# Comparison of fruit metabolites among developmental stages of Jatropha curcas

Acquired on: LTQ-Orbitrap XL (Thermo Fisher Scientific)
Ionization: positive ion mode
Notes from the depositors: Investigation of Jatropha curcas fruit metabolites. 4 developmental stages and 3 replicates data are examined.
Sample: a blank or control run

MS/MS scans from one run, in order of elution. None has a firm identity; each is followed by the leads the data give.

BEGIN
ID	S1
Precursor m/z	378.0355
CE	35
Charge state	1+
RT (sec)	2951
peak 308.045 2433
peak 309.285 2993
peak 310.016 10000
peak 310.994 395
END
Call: Likely inorganic or metal-containing ion. A better scan would help confirm this.

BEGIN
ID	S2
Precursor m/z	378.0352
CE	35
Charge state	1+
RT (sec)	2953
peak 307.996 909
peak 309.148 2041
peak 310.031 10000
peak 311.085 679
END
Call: Likely inorganic or metal-containing ion. A better scan would help confirm this.

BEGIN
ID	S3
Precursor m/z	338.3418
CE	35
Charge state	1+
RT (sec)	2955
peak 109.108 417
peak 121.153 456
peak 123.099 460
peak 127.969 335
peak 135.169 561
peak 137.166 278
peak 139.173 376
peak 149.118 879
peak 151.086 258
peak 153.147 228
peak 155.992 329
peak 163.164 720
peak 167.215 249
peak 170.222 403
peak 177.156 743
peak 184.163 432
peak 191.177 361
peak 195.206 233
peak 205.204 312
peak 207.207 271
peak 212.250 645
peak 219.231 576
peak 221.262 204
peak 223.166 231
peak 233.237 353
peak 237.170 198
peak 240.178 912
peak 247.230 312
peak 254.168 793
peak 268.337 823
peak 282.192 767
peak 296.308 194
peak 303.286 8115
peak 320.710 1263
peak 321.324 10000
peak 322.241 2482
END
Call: Ion formula probably C22H44NO+. This spectrum alone may not be enough to confirm it. Some main peaks are unassigned, so the spectrum may be mixed.

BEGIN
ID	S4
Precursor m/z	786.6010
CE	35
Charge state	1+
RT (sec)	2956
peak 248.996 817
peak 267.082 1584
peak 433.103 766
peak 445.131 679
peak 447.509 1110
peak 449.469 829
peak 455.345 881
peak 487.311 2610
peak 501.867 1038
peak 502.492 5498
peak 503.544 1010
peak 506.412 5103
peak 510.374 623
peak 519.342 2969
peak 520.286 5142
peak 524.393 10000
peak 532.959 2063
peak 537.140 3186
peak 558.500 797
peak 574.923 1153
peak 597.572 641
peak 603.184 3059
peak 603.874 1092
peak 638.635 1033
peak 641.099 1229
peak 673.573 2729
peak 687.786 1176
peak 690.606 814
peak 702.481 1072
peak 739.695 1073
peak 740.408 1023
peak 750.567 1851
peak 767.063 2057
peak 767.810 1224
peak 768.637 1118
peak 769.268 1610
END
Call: Ion formula probably C44H85NO8P+.

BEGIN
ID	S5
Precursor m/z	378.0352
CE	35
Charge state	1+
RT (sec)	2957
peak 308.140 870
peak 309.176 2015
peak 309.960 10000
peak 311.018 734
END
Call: Likely inorganic or metal-containing ion. A better scan would help confirm this.

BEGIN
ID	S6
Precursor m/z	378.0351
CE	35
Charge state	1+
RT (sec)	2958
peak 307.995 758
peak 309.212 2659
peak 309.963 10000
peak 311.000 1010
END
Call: Likely inorganic or metal-containing ion. A better scan would help confirm this.

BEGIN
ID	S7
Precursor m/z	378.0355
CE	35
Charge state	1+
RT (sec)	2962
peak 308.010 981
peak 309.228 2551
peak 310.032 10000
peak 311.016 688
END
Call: Likely inorganic or metal-containing ion. A better scan would help confirm this.

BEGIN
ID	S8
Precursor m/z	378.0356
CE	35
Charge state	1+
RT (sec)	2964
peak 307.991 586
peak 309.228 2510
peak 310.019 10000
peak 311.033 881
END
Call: Likely inorganic or metal-containing ion. A better scan would help confirm this.

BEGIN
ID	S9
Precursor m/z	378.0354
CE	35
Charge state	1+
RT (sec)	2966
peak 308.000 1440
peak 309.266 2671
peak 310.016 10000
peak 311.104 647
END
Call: Likely inorganic or metal-containing ion. A better scan would help confirm this.

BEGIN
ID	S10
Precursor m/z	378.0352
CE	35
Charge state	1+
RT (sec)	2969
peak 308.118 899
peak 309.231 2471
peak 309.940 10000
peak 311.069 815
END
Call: Likely inorganic or metal-containing ion. A better scan would help confirm this.

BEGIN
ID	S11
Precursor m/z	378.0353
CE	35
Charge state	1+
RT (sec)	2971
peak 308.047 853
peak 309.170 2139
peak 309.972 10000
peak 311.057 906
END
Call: Likely inorganic or metal-containing ion. A better scan would help confirm this.

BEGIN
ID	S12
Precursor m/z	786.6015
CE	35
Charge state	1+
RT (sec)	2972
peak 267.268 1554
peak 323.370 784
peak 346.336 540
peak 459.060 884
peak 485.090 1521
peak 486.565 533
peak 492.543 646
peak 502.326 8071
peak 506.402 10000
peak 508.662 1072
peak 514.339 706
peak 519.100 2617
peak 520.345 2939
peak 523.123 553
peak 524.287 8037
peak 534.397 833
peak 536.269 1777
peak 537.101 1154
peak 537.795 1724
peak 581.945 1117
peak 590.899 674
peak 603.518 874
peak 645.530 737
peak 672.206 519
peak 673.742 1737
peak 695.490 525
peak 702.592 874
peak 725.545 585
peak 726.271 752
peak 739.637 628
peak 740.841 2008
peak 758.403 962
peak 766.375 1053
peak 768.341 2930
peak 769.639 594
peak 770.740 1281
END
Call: Ion formula probably C44H85NO8P+. Some main peaks are unassigned, so the spectrum may be mixed.

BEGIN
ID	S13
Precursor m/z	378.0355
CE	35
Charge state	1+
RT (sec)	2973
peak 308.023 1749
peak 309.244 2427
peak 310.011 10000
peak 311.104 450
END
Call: Likely inorganic or metal-containing ion. A better scan would help confirm this.

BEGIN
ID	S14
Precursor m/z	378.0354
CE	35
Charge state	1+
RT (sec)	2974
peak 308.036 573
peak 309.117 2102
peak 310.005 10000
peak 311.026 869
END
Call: Likely inorganic or metal-containing ion. A better scan would help confirm this.

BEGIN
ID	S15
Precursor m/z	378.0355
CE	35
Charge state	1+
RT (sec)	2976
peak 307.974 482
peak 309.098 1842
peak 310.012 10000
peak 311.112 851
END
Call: Likely inorganic or metal-containing ion. A better scan would help confirm this.

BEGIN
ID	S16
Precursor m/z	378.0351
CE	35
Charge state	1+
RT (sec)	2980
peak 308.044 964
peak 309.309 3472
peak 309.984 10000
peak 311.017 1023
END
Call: Likely inorganic or metal-containing ion. A better scan would help confirm this.
